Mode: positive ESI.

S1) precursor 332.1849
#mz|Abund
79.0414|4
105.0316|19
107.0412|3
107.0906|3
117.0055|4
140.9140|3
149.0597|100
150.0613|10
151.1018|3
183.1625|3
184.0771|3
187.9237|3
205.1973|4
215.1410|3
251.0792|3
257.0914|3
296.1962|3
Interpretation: Tentative composition C19H26NO4+. Likely class: Benzene and substituted derivatives. This scan alone may not settle the call. Estimated probability 0.73. Observed at 59 s.
Fragment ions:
  149.0597 = C9H9O2+
  105.0316 = C7H5O+

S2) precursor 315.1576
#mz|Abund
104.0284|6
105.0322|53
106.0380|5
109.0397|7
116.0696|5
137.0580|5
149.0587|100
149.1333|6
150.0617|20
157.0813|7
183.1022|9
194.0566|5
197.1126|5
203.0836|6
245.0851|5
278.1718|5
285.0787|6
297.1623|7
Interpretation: Tentative composition C17H24NaO4+. Estimated probability 0.54. Observed at 82 s.
Fragment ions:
  197.1126 = C9H18NaO3+
  183.1022 = C10H15O3+
  157.0813 = C6H14NaO3+
  149.1333 = C11H17+
  149.0587 = C9H9O2+
Chance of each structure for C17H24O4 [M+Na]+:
  2-octanoyloxyethyl benzoate, CCCCCCCC(=O)OCCOC(=O)c1ccccc1, p=0.19
  2-(2-ethylhexanoyloxy)ethyl benzoate, CCCCC(CC)C(=O)OCCOC(=O)c1ccccc1, p=0.05
  other, p=0.76

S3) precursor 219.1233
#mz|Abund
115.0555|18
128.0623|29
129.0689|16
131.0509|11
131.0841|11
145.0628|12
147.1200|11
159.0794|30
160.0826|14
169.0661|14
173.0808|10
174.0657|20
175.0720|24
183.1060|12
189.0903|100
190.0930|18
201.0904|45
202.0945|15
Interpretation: Tentative composition C10H19O5+. This scan alone may not settle the call. Much of the strong signal is not assigned to this ion. Observed at 162 s.

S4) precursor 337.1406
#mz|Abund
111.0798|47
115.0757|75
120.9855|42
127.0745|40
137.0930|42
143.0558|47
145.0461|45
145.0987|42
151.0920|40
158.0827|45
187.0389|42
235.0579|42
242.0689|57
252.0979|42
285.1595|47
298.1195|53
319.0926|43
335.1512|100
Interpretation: Tentative composition C19H22NaO4+. This ion alone may not settle the call. Observed at 163 s.

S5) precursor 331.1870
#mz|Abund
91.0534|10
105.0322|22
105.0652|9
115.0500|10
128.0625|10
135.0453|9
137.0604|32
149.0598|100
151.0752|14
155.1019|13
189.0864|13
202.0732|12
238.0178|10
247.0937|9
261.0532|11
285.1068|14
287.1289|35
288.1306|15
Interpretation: Tentative composition C20H27O4+. This scan alone may not settle the call. Estimated probability 0.79. Observed at 168 s.
Fragment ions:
  287.1289 = C17H19O4+ (C3H8 lost)
  247.0937 = C14H15O4+ (C6H12 lost)
  151.0752 = C9H11O2+
  149.0598 = C9H9O2+
  137.0604 = C8H9O2+
  105.0322 = C7H5O+
  91.0534 = C7H7+

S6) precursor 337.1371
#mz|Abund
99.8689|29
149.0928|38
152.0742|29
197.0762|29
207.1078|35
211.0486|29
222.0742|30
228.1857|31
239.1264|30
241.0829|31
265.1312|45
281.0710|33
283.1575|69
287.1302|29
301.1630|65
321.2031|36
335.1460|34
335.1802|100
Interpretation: Tentative composition C19H22NaO4+. This ion alone may not settle the call. Observed at 188 s.

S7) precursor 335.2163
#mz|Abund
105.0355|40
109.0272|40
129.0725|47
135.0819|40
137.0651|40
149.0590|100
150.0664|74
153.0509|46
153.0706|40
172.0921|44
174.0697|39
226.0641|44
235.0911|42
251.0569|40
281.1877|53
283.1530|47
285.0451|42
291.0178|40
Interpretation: Tentative composition C18H32NaO4+. This ion alone may not settle the call. Observed at 190 s.

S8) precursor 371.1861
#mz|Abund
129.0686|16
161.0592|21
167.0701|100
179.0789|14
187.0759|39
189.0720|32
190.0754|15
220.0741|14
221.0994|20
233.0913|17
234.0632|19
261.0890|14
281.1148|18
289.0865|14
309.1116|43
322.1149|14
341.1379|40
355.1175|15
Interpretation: Tentative composition C22H27O5+. Observed at 198 s.

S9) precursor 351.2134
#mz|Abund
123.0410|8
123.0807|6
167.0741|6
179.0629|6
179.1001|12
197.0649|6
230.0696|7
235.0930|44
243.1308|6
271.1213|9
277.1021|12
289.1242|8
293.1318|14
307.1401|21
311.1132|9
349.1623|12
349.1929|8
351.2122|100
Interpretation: Tentative composition C20H31O5+. This scan alone may not settle the call. Observed at 202 s.

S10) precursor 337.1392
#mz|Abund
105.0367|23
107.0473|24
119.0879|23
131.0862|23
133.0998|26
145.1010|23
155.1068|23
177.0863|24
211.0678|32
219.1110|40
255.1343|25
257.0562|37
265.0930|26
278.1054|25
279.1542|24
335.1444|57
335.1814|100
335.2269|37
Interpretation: Tentative composition C19H22NaO4+. This ion alone may not settle the call. Observed at 211 s.

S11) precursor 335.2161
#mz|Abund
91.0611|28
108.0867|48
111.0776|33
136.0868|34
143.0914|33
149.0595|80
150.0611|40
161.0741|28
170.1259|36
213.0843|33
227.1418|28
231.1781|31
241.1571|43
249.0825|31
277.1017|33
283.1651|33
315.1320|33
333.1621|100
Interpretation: Tentative composition C18H32NaO4+. This ion alone may not settle the call. Observed at 224 s.

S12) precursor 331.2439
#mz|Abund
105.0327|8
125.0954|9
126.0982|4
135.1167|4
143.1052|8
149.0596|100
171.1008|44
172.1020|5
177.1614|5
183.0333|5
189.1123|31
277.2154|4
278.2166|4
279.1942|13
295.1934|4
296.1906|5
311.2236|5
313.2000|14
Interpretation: Tentative composition C18H35O5+. This scan alone may not settle the call. Estimated probability 0.68. Observed at 281 s.
Fragment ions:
  279.1942 = C17H27O3+ (CH8O2 lost)
  277.2154 = C18H29O2+ (3 H2O lost)
  189.1123 = C9H17O4+
  177.1614 = C13H21+
  171.1008 = C9H15O3+
  149.0596 = C9H9O2+
  143.1052 = C8H15O2+
  125.0954 = C8H13O+
  105.0327 = C7H5O+
Chance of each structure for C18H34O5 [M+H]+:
  9-(9-hydroxynonoxy)-9-oxononanoic acid, O=C(O)CCCCCCCC(=O)OCCCCCCCCCO, p=0.39
  other, p=0.61

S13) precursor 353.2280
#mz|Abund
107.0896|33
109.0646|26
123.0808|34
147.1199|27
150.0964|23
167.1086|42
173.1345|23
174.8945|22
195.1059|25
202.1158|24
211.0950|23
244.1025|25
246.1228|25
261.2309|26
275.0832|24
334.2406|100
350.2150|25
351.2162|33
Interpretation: Tentative composition C18H34NaO5+. This ion alone may not settle the call. Observed at 281 s.

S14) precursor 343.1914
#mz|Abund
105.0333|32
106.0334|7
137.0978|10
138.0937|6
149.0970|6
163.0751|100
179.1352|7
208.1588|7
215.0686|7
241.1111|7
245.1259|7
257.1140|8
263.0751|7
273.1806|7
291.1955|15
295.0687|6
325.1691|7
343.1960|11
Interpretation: Tentative composition C21H27O4+. Estimated probability 0.69. Observed at 287 s.
Fragment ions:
  273.1806 = C18H25O2+ (C3H2O2 lost)
  257.1140 = C16H17O3+ (C5H10O lost)
  215.0686 = C13H11O3+
  163.0751 = C10H11O2+
  149.0970 = C10H13O+
  105.0333 = C7H5O+

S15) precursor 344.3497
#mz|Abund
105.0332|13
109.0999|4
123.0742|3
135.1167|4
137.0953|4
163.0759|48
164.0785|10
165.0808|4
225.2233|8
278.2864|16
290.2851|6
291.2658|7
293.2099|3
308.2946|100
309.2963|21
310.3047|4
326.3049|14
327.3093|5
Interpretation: Tentative composition C21H46NO2+. This scan alone may not settle the call. Much of the strong signal is not assigned to this ion. Observed at 314 s.

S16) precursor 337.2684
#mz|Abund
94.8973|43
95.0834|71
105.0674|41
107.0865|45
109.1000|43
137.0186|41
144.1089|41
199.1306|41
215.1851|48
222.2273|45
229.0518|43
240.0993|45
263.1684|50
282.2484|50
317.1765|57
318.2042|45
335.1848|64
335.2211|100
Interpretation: Tentative composition C19H38NaO3+. This ion alone may not settle the call. Observed at 334 s.

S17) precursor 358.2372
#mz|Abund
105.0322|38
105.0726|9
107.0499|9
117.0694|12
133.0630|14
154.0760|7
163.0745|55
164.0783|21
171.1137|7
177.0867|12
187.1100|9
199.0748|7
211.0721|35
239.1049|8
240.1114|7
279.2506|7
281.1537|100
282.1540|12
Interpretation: Tentative composition C22H32NO3+. Estimated probability 0.87. Observed at 340 s.
Fragment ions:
  281.1537 = C19H21O2+ (C3H11NO lost)
  199.0748 = C13H11O2+
  187.1100 = C13H15O+
  163.0745 = C10H11O2+
  133.0630 = C9H9O+
  117.0694 = C9H9+
  107.0499 = C7H7O+
  105.0322 = C7H5O+
Chance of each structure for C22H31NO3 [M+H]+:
  oxybutynin, CCN(CC)CC#CCOC(=O)C(O)(c1ccccc1)C1CCCCC1, p=0.16
  other, p=0.84

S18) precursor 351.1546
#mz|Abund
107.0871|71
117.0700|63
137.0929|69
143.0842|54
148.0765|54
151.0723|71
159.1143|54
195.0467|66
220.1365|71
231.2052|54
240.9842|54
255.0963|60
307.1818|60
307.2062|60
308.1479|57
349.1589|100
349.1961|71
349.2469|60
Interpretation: Tentative composition C20H24NaO4+. This ion alone may not settle the call. Observed at 340 s.

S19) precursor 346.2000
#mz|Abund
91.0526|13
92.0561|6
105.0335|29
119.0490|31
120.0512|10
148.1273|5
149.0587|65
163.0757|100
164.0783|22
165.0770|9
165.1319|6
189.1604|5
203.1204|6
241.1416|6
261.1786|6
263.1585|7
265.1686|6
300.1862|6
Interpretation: Tentative composition C20H28NO4+. Estimated probability 0.61. Observed at 343 s.
Fragment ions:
  241.1416 = C13H21O4+
  163.0757 = C10H11O2+
  149.0587 = C9H9O2+
  119.0490 = C8H7O+
  105.0335 = C7H5O+
  91.0526 = C7H7+

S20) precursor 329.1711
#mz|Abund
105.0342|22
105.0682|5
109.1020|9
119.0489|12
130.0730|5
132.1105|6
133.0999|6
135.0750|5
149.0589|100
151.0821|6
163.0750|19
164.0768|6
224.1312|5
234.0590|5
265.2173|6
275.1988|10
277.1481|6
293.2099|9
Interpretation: Tentative composition C20H25O4+. This scan alone may not settle the call. Estimated probability 0.81. Observed at 344 s.
Fragment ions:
  163.0750 = C10H11O2+
  149.0589 = C9H9O2+
  133.0999 = C10H13+
  119.0489 = C8H7O+
  109.1020 = C8H13+
  105.0682 = C8H9+
  105.0342 = C7H5O+

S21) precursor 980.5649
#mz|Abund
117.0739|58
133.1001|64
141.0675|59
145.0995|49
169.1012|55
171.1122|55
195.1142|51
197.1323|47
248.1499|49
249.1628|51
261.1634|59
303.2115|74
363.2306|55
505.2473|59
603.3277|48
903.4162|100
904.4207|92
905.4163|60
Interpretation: Tentative composition C51H82NO17+. Estimated probability 0.58. Observed at 353 s.
Fragment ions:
  603.3277 = C30H51O12+
  363.2306 = C25H31O2+
  261.1634 = C20H21+
  249.1628 = C19H21+
  248.1499 = C11H22NO5+
  197.1323 = C15H17+
  195.1142 = C15H15+
  169.1012 = C13H13+
  145.0995 = C11H13+
  141.0675 = C11H9+
  133.1001 = C10H13+
Chance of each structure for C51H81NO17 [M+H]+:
  CCCCOC(=O)C1C(O)CC2(O)CC(O)CC(O)C(O)CCC(O)CC(O)CC(=O)OC(C)C(C)C(O)C(C)C=CC=CC=CC=CC=CC=CC=CC(OC3OC(C)C(O)C(N)C3O)CC1O2, p=0.20
  other, p=0.80

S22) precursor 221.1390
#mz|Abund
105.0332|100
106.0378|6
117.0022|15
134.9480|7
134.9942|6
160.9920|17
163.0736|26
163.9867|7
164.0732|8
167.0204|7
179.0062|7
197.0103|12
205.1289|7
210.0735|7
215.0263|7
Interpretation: Tentative composition C10H21O5+. May be an in-source fragment. Estimated probability 0.56. Observed at 367 s.
Fragment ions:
  105.0332 = C7H5O+

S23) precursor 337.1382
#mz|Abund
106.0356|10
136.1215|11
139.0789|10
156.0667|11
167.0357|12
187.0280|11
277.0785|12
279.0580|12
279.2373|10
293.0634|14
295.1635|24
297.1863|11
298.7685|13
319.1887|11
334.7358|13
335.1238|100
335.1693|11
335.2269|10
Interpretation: Tentative composition C19H22NaO4+. This ion alone may not settle the call. Observed at 374 s.

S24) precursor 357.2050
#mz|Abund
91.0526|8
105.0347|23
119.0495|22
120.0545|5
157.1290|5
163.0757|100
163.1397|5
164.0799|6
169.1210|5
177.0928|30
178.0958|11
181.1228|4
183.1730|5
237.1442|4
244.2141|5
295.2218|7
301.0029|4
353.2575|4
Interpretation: Ion C22H29O4+, likely [M+H]+ of C22H28O4; structure open. Estimated probability 0.72. Observed at 382 s.
Fragment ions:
  183.1730 = C12H23O+
  181.1228 = C11H17O2+
  169.1210 = C10H17O2+
  163.0757 = C10H11O2+
  119.0495 = C8H7O+
  105.0347 = C7H5O+
  91.0526 = C7H7+

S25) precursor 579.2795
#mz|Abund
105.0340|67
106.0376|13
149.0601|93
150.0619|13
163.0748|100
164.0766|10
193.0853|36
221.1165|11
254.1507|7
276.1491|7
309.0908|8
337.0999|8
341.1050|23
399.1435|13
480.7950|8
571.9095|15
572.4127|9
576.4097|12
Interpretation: Tentative composition C30H43O11+. Estimated probability 0.61. Observed at 391 s.
Fragment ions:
  341.1050 = C12H21O11+
  309.0908 = C22H13O2+
  221.1165 = C13H17O3+
  193.0853 = C11H13O3+
  163.0748 = C10H11O2+
  149.0601 = C9H9O2+
  105.0340 = C7H5O+
Chance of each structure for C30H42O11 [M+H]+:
  O=C(OCCOCCOCCOCCOCCOCCOCCOCCOC(=O)c1ccccc1)c1ccccc1, p=0.23
  other, p=0.77

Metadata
Species: Homo sapiens
Instrument: maXis
Preparation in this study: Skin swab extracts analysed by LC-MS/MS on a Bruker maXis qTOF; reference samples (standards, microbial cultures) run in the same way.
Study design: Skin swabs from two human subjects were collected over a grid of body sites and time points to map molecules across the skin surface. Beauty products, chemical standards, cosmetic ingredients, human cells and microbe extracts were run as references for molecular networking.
Material: skin swab
Title: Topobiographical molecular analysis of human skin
